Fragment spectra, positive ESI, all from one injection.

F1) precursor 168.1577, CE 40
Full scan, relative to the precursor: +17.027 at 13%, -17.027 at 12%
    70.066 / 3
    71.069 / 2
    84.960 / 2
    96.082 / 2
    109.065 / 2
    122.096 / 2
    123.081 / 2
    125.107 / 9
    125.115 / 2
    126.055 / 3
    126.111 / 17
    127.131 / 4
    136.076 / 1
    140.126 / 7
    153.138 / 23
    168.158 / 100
The ion is C10H19N2+. The selected precursor is its M+1 isotope peak. Eluted at 2 s.

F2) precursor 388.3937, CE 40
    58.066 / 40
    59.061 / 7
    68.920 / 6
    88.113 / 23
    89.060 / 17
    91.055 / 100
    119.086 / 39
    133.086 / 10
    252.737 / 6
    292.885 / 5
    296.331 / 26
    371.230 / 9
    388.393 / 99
[M]+ of C27H50N; probably N-Benzyldimethylstearyl ammonium, CCCCCCCCCCCCCCCCCC[N+](C)(C)Cc1ccccc1 or a near isomer. Class: Benzene and substituted derivatives. (p = 0.80) The spectrum may be mixed. Eluted at 10 s.
Fragment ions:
  58.066 = C3H8N+
  88.113 = C5H14N+
  91.055 = C7H7+
  119.086 = C9H11+
  296.331 = C20H42N+
  388.393 = C27H50N+ (precursor)
Chance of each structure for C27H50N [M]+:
  N-Benzyldimethylstearyl ammonium, CCCCCCCCCCCCCCCCCC[N+](C)(C)Cc1ccccc1, p=0.80
  hexadecyl-dimethyl-(1-phenylpropan-2-yl)azanium, CCCCCCCCCCCCCCCC[N+](C)(C)C(C)Cc1ccccc1, p=0.12
  other, p=0.08

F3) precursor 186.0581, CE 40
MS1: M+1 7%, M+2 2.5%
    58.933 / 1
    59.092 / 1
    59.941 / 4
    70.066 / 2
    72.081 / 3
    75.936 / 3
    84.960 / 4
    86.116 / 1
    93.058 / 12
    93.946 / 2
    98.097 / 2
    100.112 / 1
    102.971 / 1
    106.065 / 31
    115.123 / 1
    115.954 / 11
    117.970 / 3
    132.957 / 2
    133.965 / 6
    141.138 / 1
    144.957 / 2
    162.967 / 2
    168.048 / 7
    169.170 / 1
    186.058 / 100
Ion formula probably C8H12NO2S+. This spectrum alone may not be enough to confirm it. (p = 0.73). Eluted at 18 s.
Fragment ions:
  70.066 = C4H8N+
  72.081 = C4H10N+
  93.058 = C6H7N+•
  98.097 = C6H12N+
  106.065 = C7H8N+
  168.048 = C8H10NOS+
  186.058 = C8H12NO2S+ (precursor)

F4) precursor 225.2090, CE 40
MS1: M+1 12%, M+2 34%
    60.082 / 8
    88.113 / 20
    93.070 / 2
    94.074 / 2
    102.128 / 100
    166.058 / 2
Fragments with one fitting formula: 102.128 C6H16N+, 88.113 C5H14N+, 60.082 C3H10N+. No formula scored well. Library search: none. Eluted at 32 s.

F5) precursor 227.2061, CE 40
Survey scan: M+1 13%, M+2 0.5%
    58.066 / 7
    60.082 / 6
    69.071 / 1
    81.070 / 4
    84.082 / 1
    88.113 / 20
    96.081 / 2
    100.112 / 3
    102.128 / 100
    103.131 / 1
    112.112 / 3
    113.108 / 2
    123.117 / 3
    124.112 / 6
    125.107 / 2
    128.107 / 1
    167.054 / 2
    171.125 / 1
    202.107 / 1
No formula scored well. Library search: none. Eluted at 32 s.

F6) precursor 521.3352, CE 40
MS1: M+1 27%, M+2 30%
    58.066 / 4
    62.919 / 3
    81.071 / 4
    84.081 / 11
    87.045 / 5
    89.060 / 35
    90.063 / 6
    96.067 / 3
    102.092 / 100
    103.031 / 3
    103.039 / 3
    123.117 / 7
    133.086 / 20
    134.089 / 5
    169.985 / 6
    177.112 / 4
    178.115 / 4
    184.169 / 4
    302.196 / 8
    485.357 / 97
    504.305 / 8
The ion is C22H50NO12+. Class: Organooxygen compounds. The selected precursor is its M+1 isotope peak. (p = 0.93). Eluted at 32 s.

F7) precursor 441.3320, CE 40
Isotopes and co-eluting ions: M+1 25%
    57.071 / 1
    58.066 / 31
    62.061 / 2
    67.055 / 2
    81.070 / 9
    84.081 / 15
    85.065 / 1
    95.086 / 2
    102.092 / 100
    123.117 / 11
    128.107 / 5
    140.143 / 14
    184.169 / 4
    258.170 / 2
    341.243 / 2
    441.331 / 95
Likely formula C24H44N2O5 ([M+H]+, ion C24H45N2O5+). Class: Piperidines. (p = 0.88). Eluted at 32 s.
Fragment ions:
  58.066 = C3H8N+
  81.070 = C6H9+
  84.081 = C5H10N+
  102.092 = C5H12NO+
  123.117 = C9H15+
  128.107 = C7H14NO+
  140.143 = C9H18N+
  441.331 = C24H45N2O5+ (precursor)
Chance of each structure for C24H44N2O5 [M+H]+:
  CC1(C)CC(OC(=O)CCC(=O)OC2CC(C)(C)N(CCO)C(C)(C)C2)CC(C)(C)N1 (in silico), p=0.16
  other, p=0.84

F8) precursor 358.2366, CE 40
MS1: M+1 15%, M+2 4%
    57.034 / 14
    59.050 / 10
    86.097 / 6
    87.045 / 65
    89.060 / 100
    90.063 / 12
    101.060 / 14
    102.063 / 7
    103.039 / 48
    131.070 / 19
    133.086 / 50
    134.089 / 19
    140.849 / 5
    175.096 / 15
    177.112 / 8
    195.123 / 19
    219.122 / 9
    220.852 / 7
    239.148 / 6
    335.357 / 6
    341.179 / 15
Fragments with one fitting formula: 103.039 C4H7O3+, 89.060 C4H9O2+, 87.045 C4H7O2+, 86.097 C5H12N+, 59.050 C3H7O+, 57.034 C3H5O+. Often a marker: 89.060 (polyethylene glycol unit); isomers are possible. No formula scored well. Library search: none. Eluted at 33 s.

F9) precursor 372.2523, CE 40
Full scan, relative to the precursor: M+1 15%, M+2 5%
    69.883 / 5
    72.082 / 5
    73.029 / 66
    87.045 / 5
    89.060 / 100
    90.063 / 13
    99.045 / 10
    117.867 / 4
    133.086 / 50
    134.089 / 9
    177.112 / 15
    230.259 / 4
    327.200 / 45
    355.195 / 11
Fragments with one fitting formula: 89.060 C4H9O2+, 87.045 C4H7O2+, 73.029 C3H5O2+. Often a marker: 89.060 (polyethylene glycol unit); isomers are possible. No formula scored well. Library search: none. Eluted at 33 s.

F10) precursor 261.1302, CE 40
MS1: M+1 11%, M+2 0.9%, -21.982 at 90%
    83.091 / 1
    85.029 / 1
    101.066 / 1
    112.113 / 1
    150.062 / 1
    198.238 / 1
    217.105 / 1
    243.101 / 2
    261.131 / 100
Ion formula probably C10H22NaO6+. Another ion of the same compound would help confirm this. Eluted at 34 s.

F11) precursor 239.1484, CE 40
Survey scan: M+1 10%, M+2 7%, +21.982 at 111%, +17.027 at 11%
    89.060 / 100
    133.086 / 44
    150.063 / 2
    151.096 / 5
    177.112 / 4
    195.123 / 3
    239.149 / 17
[M+H]+ of C10H22O6, probably pentaethylene glycol, OCCOCCOCCOCCOCCO. (p = 0.90). Eluted at 34 s.
Fragment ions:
  89.060 = C4H9O2+
  133.086 = C6H13O3+
  151.096 = C6H15O4+
  239.149 = C10H23O6+ (precursor)
Chance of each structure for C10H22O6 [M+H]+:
  pentaethylene glycol, OCCOCCOCCOCCOCCO, p=0.90
  other, p=0.10

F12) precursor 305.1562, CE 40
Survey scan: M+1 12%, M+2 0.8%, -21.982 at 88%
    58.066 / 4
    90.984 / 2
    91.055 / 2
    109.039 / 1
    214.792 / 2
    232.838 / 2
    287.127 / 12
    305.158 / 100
The ion is C12H26NaO7+. Another ion of the same compound would help confirm this. Eluted at 34 s.

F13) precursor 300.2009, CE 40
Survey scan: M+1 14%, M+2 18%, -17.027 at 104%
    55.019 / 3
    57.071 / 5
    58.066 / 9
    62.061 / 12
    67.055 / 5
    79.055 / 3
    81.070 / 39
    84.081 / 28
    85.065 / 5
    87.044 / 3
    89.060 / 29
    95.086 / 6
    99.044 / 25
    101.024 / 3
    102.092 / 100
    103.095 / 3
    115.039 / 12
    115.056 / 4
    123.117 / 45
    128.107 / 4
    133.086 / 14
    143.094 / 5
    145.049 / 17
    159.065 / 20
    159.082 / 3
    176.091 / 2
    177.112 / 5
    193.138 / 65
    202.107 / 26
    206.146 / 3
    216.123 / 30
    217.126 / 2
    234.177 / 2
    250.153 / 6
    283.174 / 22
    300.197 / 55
Fragments with one fitting formula: 123.117 C9H15+, 95.086 C7H11+, 89.060 C4H9O2+, 85.065 C5H9O+, 84.081 C5H10N+, 81.070 C6H9+, 62.061 C2H8NO+, 58.066 C3H8N+, 57.071 C4H9+. Often a marker: 89.060 (polyethylene glycol unit), 84.081 (lysine or pipecolate immonium); isomers are possible. No formula scored well. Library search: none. Eluted at 35 s.

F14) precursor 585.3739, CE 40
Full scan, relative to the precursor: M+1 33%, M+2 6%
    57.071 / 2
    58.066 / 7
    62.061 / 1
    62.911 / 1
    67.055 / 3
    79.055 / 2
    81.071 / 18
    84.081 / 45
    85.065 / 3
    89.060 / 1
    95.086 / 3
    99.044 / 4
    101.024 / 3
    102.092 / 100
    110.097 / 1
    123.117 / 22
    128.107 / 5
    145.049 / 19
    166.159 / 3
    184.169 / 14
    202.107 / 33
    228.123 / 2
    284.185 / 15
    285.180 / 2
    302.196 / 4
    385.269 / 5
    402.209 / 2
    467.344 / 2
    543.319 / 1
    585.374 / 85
Ion formula probably C30H53N2O9+. (p = 0.69). Eluted at 35 s.
Fragment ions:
  58.066 = C3H8N+
  81.071 = C6H9+
  84.081 = C5H10N+
  102.092 = C5H12NO+
  123.117 = C9H15+
  128.107 = C7H14NO+
  145.049 = C6H9O4+
  184.169 = C11H22NO+
  202.107 = C9H16NO4+
  385.269 = C20H37N2O5+
  585.374 = C30H53N2O9+ (precursor)
Chance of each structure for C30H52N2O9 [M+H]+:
  CC1(C)CC(OC(=O)CCC(=O)OC2CC(C)(C)N(CCOC(=O)CCC(=O)O)C(C)(C)C2)CC(C)(C)N1CCO (in silico), p=0.10
  other, p=0.90

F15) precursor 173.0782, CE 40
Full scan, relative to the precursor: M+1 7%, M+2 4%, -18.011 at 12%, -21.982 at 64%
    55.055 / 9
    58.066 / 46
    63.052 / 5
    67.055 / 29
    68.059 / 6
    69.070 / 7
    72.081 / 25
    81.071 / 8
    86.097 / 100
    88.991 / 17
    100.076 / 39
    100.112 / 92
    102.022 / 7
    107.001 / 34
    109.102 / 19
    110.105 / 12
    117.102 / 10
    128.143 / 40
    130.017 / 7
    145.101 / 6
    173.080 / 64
No formula scored well. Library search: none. Eluted at 35 s.

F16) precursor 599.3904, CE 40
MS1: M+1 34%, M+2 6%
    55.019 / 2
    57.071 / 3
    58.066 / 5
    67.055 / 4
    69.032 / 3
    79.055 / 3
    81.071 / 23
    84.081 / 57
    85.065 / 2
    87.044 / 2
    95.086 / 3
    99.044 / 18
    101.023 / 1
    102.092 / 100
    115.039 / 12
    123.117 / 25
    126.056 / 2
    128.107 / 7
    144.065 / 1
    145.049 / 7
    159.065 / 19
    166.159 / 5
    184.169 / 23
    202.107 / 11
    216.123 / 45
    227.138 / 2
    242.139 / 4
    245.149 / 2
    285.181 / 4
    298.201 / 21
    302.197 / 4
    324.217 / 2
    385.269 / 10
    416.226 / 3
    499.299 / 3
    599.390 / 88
Fragments with one fitting formula: 123.117 C9H15+, 115.039 C5H7O3+, 84.081 C5H10N+, 81.071 C6H9+, 58.066 C3H8N+. Often a marker: 84.081 (lysine or pipecolate immonium); isomers are possible. Tentative formulas, best first: C31H55N2O9+ (97% of fragment height). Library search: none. Eluted at 36 s.

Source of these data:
Organism or sample type: Mus musculus
Acquired on: Thermo Q Exactive Plus Orbitrap
Genotype: Fgf21 floxed control (wild type)
Material: heart
Treatment: sham surgery (control)
Method: positive ion mode, reversed phase C18
Time: 3 days post-surgery
Sample: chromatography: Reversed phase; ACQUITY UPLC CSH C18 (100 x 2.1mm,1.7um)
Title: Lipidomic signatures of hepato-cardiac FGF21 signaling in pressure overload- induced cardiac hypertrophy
